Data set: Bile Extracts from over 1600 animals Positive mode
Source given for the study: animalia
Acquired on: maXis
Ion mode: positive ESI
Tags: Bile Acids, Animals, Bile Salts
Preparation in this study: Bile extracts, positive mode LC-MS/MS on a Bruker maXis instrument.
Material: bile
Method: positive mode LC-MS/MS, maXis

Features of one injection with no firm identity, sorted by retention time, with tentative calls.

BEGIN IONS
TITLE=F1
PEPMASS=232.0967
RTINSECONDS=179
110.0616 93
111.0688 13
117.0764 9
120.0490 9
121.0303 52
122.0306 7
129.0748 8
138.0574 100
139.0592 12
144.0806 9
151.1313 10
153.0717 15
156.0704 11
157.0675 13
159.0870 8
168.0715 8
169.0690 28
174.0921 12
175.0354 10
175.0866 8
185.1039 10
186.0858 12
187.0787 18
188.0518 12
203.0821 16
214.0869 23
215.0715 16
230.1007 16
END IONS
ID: Best ion formula, uncertain: C13H14NO3+. Some main peaks are unassigned, so the spectrum may be mixed.

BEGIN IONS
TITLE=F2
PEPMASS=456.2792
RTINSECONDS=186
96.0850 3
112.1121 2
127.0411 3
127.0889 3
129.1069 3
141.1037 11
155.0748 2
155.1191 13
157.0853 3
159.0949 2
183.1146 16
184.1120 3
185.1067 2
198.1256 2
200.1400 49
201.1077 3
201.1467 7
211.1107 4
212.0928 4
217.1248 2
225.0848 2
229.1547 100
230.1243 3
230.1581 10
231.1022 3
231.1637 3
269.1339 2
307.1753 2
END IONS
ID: Best ion formula, uncertain: C21H38N5O6+. Confidence 0.56.
Annotated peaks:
141.1037 = C7H13N2O+
155.1191 = C8H15N2O+
183.1146 = C9H15N2O2+
200.1400 = C9H18N3O2+
229.1547 = C11H21N2O3+

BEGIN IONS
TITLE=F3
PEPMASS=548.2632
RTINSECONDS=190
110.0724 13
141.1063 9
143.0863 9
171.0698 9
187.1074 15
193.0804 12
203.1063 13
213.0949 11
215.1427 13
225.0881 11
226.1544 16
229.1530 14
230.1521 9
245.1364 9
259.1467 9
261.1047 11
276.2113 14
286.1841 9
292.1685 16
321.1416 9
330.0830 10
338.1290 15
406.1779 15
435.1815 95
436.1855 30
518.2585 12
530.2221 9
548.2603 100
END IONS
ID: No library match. Formula: undetermined. Losses from the precursor: CH2O to 518.2585. Low-mass fragments fit 143.0863 C11H11+.

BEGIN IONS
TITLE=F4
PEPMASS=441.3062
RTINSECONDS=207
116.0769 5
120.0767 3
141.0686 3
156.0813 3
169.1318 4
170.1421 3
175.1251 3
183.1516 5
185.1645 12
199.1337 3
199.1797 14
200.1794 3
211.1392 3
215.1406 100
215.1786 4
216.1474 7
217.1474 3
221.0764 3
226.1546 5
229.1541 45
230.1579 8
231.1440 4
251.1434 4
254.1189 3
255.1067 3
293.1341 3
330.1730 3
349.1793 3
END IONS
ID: Best ion formula, uncertain: C22H41N4O5+. This scan alone may not settle the call. Confidence 0.69.
Annotated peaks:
183.1516 = C10H19N2O+
185.1645 = C10H21N2O+
199.1797 = C11H23N2O+
215.1406 = C10H19N2O3+
215.1786 = C16H23+
226.1546 = C11H20N3O2+
229.1541 = C11H21N2O3+

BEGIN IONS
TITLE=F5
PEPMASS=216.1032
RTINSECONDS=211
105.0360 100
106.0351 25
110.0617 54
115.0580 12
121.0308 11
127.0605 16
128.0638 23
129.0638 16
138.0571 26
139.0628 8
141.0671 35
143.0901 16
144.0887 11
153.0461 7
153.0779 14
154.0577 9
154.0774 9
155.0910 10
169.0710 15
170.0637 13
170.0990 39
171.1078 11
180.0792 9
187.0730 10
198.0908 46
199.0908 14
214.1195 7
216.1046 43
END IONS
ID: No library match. Formula: undetermined. Losses from the precursor: CH2O2 to 170.0990, C2H6O to 170.0637, C6H6 to 138.0571.

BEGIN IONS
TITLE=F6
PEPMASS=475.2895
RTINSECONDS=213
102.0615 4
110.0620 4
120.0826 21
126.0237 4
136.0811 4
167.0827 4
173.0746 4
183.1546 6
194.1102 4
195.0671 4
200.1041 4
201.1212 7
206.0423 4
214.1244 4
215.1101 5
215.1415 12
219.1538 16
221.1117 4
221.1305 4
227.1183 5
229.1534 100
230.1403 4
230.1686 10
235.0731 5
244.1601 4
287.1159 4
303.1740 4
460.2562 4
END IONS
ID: Likely formula C25H38N4O5 ([M+H]+, ion C25H39N4O5+). Class: Polypeptides. This scan alone may not settle the call. Confidence 0.83.
Annotated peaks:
110.0620 = C6H8NO+
120.0826 = C8H10N+
167.0827 = C8H11N2O2+
214.1244 = C14H16NO+
227.1183 = C14H15N2O+
229.1534 = C11H21N2O3+
230.1403 = C11H20NO4+
287.1159 = C14H15N4O3+

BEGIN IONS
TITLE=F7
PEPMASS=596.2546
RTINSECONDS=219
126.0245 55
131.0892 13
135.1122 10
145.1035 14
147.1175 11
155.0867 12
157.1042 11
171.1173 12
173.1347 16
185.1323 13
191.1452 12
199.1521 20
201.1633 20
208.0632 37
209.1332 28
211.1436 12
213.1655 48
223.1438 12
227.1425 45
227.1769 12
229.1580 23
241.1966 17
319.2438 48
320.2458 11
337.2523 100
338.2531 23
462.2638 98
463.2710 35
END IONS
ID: [M+H]+ of C26H45NO10S2; a weak lead is 3-Sulfocholyltaurine, CC(CCC(=O)NCCS(=O)(=O)O)C1CCC2C3C(O)CC4CC(OS(=O)(=O)O)CCC4(C)C3CC(O)C12C or something close to it. Class: Steroids and steroid derivatives. Confidence 0.52.
Annotated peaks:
131.0892 = C7H15S+
145.1035 = C8H17S+
147.1175 = C11H15+
155.0867 = C12H11+
157.1042 = C9H17S+
171.1173 = C13H15+
185.1323 = C14H17+
199.1521 = C12H23S+
201.1633 = C15H21+
209.1332 = C16H17+
227.1425 = C16H19O+
229.1580 = C16H21O+
337.2523 = C24H33O+
463.2710 = C23H43O7S+
Possible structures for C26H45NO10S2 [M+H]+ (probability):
3-Sulfocholyltaurine, CC(CCC(=O)NCCS(=O)(=O)O)C1CCC2C3C(O)CC4CC(OS(=O)(=O)O)CCC4(C)C3CC(O)C12C (40%)
CC(CCC(=O)NCCS(=O)(=O)O)C1CCC2C3C(OS(=O)(=O)O)CC4CC(O)CCC4(C)C3CC(O)C12C (13%)
CC(CCC(=O)NCCS(=O)(=O)O)C1CCC2C3C(OS(=O)(=O)O)C(O)C4CC(O)CCC4(C)C3CCC12C (6%)
not listed (41%)

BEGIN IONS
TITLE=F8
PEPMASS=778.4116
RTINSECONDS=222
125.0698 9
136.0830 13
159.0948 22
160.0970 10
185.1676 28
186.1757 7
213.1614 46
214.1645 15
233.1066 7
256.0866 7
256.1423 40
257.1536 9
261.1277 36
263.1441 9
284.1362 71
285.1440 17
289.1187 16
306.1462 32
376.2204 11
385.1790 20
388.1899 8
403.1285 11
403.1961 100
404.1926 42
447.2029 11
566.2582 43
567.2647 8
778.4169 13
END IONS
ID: [M+H]+ of C40H55N7O9; a weak lead is CCC(C)C(N)C(=O)NC(C(=O)NC(Cc1ccc(O)cc1)C(=O)N1CCCC1C(=O)NC(Cc1c[nH]c2ccccc12)C(=O)NC(C(=O)O)C(C)O)C(C)C or something close to it. Class: Polypeptides. This scan alone may not settle the call. Confidence 0.51.
Annotated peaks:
213.1614 = C11H21N2O2+
233.1066 = C16H13N2+
261.1277 = C19H17O+
778.4169 = precursor
Possible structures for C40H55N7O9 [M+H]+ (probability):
CCC(C)C(N)C(=O)NC(C(=O)NC(Cc1ccc(O)cc1)C(=O)N1CCCC1C(=O)NC(Cc1c[nH]c2ccccc12)C(=O)NC(C(=O)O)C(C)O)C(C)C (19%)
not listed (81%)
